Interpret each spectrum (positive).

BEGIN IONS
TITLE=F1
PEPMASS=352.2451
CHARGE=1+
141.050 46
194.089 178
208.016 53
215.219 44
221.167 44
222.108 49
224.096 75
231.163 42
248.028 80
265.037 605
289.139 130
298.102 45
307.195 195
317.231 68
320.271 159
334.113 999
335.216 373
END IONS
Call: Composition C18H35NNaO4+; not identified further. This ion alone may not settle the call. Retention time: 271 s.

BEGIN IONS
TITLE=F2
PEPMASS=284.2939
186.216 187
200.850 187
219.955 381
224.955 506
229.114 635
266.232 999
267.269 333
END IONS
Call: Composition C18H38NO+; not identified further. Retention time: 435 s.

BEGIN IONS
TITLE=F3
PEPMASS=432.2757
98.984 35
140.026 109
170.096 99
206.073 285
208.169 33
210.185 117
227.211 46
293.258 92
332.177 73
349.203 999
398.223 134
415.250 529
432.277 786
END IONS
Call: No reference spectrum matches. Candidate ion formulas, none certain: C25H39ClN3O+, score 0.74. Top candidate: [M+H]+ of C25H38ClN3O. Under C25H39ClN3O+: fragments: 415.250 C25H36ClN2O+, 349.203 C20H30ClN2O+, 332.177 C20H27ClNO+, 293.258 C18H33N2O+, 227.211 C13H27N2O+, 210.185 C13H24NO+, 206.073 C12H13ClN+, 170.096 C12H12N+, 140.026 C7H7ClN+. Neutral losses: NH3 to 415.250. Retention time: 621 s.

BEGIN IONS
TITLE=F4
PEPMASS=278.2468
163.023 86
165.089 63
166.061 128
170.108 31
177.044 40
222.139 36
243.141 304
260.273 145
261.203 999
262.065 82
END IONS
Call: Composition C18H32NO+; not identified further. A better scan would help confirm this. Some main peaks are unassigned, so the spectrum may be mixed. Retention time: 420 s.

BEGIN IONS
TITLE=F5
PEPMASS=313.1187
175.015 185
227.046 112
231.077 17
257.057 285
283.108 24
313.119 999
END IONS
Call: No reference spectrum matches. Candidate ion formulas, none certain: C15H22O5P+, score 0.58; C20H18NaO2+, score 0.10; C16H22ClO4+, score 0.08. Top candidate: [M+H]+ of C15H21O5P. Under C15H22O5P+: assigned ions: 283.108 C14H20O4P+, 257.057 C11H14O5P+, 231.077 C10H16O4P+, 227.046 C10H12O4P+, 175.015 C6H8O4P+. Neutral losses: C4H8 to 257.057. Retention time: 605 s.

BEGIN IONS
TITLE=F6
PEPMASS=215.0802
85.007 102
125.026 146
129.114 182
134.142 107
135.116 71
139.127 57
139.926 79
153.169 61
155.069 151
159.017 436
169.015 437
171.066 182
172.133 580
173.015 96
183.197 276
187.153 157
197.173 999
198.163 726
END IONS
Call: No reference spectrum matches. No formula scored well. Neutral losses: C4H8 to 159.017. Retention time: 168 s.

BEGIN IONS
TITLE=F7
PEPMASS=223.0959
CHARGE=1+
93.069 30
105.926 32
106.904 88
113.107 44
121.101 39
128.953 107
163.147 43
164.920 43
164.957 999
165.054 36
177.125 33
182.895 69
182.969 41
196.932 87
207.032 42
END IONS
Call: Ion formula probably C12H15O4+. This ion alone may not settle the call. Some main peaks are unassigned, so the spectrum may be mixed. Retention time: 127 s.

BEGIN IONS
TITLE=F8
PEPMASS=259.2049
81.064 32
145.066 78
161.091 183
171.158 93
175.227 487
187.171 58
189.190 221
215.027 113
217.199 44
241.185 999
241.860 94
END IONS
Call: Ion formula probably C18H27O+. This ion alone may not settle the call. Some main peaks are unassigned, so the spectrum may be mixed. Retention time: 635 s.

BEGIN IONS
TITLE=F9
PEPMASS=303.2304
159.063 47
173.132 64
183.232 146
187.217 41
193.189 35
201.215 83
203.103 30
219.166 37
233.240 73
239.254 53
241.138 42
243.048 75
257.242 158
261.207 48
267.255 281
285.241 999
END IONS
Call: Ion formula probably C20H31O2+. Some main peaks are unassigned, so the spectrum may be mixed. Retention time: 647 s.

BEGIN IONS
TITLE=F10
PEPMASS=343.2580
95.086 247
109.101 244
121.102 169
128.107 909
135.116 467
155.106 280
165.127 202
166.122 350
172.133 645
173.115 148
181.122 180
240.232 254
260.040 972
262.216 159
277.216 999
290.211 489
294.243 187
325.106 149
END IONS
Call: The ion at 172.133 would be the monomer if this is a proton-bound dimer. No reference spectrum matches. No formula scored well. Low-mass fragments fit 165.127 C11H17O+, 135.116 C10H15+, 128.107 C7H14NO+, 121.102 C9H13+, 109.101 C8H13+, 95.086 C7H11+. Retention time: 557 s.

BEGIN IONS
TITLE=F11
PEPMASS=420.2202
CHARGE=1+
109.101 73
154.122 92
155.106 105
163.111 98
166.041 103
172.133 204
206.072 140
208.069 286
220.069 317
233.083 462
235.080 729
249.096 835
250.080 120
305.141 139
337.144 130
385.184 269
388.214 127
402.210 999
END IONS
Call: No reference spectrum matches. No formula scored well. Neutral losses: H2O to 402.210, H2O + NH3 to 385.184. Low-mass fragments fit 163.111 C11H15O+, 155.106 C9H15O2+, 109.101 C8H13+. Retention time: 370 s.

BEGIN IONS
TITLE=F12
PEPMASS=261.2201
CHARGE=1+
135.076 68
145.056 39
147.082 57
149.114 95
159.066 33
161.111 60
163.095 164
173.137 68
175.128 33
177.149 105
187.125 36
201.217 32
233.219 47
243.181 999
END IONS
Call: Ion formula probably C18H29O+. A better scan would help confirm this. Some main peaks are unassigned, so the spectrum may be mixed. Retention time: 655 s.

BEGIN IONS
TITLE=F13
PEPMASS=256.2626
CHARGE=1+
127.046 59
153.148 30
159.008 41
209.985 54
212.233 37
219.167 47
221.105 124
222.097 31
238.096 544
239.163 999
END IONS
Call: Ion formula probably C16H34NO+. A better scan would help confirm this. Some main peaks are unassigned, so the spectrum may be mixed. Retention time: 586 s.

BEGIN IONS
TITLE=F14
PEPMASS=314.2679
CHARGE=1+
93.070 183 C7H9+
95.085 638 C7H11+
107.085 277 C8H11+
109.101 486 C8H13+
121.101 370 C9H13+ (C9H23NO3 lost)
123.117 315 C9H15+ (C9H21NO3 lost)
135.116 460 C10H15+ (C8H21NO3 lost)
137.132 229 C10H17+ (C8H19NO3 lost)
139.111 281 C9H15O+ (C9H21NO2 lost)
147.116 304 C11H15+ (C7H21NO3 lost)
149.132 197 C11H17+ (C7H19NO3 lost)
153.127 198 C10H17O+ (C8H19NO2 lost)
163.148 166 C12H19+ (C6H17NO3 lost)
165.127 180 C11H17O+ (C7H19NO2 lost)
182.153 170 C11H20NO+ (C7H16O2 lost)
243.210 286 C18H27+ (H9NO3 lost)
261.221 643 C18H29O+ (2 H2O + NH3 lost)
279.231 999 C18H31O2+ (H2O + NH3 lost)
END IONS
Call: Likely formula C18H32O3 ([M+NH4]+, ion C18H36NO3+). Confidence 0.93. Retention time: 488 s.

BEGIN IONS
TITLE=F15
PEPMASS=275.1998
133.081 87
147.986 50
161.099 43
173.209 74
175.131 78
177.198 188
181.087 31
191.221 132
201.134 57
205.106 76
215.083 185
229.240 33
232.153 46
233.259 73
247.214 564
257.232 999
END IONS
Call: Composition C18H27O2+; not identified further. A better scan would help confirm this. Some main peaks are unassigned, so the spectrum may be mixed. Retention time: 521 s.

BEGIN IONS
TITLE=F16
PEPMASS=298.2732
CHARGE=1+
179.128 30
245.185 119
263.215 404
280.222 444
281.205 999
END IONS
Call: Ion formula probably C18H36NO2+. A better scan would help confirm this. Some main peaks are unassigned, so the spectrum may be mixed. Retention time: 535 s.

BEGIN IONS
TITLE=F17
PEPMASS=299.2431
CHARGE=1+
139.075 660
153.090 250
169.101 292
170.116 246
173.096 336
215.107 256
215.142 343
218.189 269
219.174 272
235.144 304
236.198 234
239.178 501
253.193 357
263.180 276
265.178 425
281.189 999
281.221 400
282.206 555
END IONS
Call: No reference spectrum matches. No formula scored well. Retention time: 248 s.

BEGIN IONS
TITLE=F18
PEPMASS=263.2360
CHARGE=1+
95.085 112 C7H11+ (C11H20O lost)
107.085 20 C8H11+ (C10H20O lost)
109.101 111 C8H13+ (C10H18O lost)
121.101 38 C9H13+ (C9H18O lost)
123.117 76 C9H15+ (C9H16O lost)
133.101 24 C10H13+ (C8H18O lost)
135.116 35 C10H15+ (C8H16O lost)
137.132 41 C10H17+ (C8H14O lost)
147.117 22 C11H15+ (C7H16O lost)
149.132 36 C11H17+ (C7H14O lost)
151.147 17 C11H19+ (C7H12O lost)
161.132 24 C12H17+ (C6H14O lost)
163.148 30 C12H19+ (C6H12O lost)
165.163 16 C12H21+ (C6H10O lost)
175.148 24 C13H19+ (C5H12O lost)
189.163 15 C14H21+ (C4H10O lost)
245.227 103 C18H29+ (H2O lost)
263.238 999 C18H31O+ (precursor)
END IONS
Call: Composition C18H31O+; not identified further. Likely class: Fatty Acyls. Confidence 1.00. Retention time: 670 s.

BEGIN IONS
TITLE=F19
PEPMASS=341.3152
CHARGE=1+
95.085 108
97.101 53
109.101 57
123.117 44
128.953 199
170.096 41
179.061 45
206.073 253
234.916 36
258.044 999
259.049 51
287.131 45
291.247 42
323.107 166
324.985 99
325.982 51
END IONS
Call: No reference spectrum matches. No formula scored well. Low-mass fragments fit 109.101 C8H13+, 97.101 C7H13+, 95.085 C7H11+. Retention time: 536 s.

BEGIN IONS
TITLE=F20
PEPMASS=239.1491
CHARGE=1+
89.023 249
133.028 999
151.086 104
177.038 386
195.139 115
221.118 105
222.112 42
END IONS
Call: Ion formula probably C10H23O6+. A better scan would help confirm this. Some main peaks are unassigned, so the spectrum may be mixed. Retention time: 193 s.

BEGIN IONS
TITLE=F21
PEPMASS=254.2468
95.085 42 C7H11+ (C9H21NO lost)
97.101 57 C7H13+ (C9H19NO lost)
100.075 32 C5H10NO+ (C11H22 lost)
109.101 37 C8H13+ (C8H19NO lost)
111.117 31 C8H15+ (C8H17NO lost)
114.091 67 C6H12NO+ (C10H20 lost)
121.101 40 C9H13+ (C7H19NO lost)
123.117 47 C9H15+ (C7H17NO lost)
125.096 27 C8H13O+ (C8H19N lost)
128.107 54 C7H14NO+ (C9H18 lost)
135.116 64 C10H15+ (C6H17NO lost)
142.122 35 C8H16NO+ (C8H16 lost)
149.132 61
156.138 31 C9H18NO+ (C7H14 lost)
163.148 42
219.210 259 C16H27+ (H2O + NH3 lost)
237.221 259 C16H29O+ (NH3 lost)
254.247 999 C16H32NO+ (precursor)
END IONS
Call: A weak lead: FA 16:1 amide, C16H31NO, [M+H]+. Confidence 0.63. Retention time: 614 s.

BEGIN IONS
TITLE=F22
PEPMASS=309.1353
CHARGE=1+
233.083 177 C13H14ClN2+ (C3H8O2 lost)
273.115 105 C16H18ClN2+ (2 H2O lost)
291.125 999 C16H20ClN2O+ (H2O lost)
292.198 57
292.226 40
309.136 147 C16H22ClN2O2+ (precursor)
END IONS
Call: Likely formula C16H21ClN2O2 ([M+H]+, ion C16H22ClN2O2+). Confidence 0.89. Retention time: 316 s.

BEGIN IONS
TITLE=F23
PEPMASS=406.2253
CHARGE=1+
140.026 23
170.096 20
204.057 23
206.073 93 C12H13ClN+
208.088 87 C12H15ClN+ (C10H18N2O2 lost)
233.084 124 C13H14ClN2+ (C9H19NO2 lost)
235.080 27
249.100 33
267.206 393 C15H27N2O2+ (C7H6ClN lost)
305.141 95 C17H22ClN2O+ (C5H11NO lost)
306.125 76 C17H21ClNO2+ (C5H12N2 lost)
323.152 390 C17H24ClN2O2+ (C5H9N lost)
371.189 76 C22H28ClN2O+ (H2O + NH3 lost)
372.172 105
388.215 614 C22H31ClN3O+ (H2O lost)
389.198 491 C22H30ClN2O2+ (NH3 lost)
406.225 999 C22H33ClN3O2+ (precursor)
END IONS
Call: Likely formula C22H32ClN3O2 ([M+H]+, ion C22H33ClN3O2+). Confidence 0.83. Retention time: 322 s.

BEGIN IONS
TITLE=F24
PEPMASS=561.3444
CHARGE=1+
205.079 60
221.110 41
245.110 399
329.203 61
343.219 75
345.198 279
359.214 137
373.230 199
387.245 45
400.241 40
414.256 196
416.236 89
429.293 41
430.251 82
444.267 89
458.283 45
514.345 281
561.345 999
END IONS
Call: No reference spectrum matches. Candidate ion formulas, none certain: C30H49N4O4S+, score 0.13. Retention time: 424 s.

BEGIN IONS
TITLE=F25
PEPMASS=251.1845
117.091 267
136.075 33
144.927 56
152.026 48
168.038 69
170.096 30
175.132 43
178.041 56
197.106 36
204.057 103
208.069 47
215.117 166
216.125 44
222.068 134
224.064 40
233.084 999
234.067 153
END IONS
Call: Likely formula C12H26O5 ([M+H]+, ion C12H27O5+). Retention time: 255 s.

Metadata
Source: Mus musculus
Acquired on: LTQ Orbitrap Velos
Time: 4 days
Material: brain cortex
Strain: C57BL/6J
Method: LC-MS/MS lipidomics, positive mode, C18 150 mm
Extract: MPLEx chloroform/methanol, lipid phase
Treatment: West Nile virus E218A mutant
Dataset: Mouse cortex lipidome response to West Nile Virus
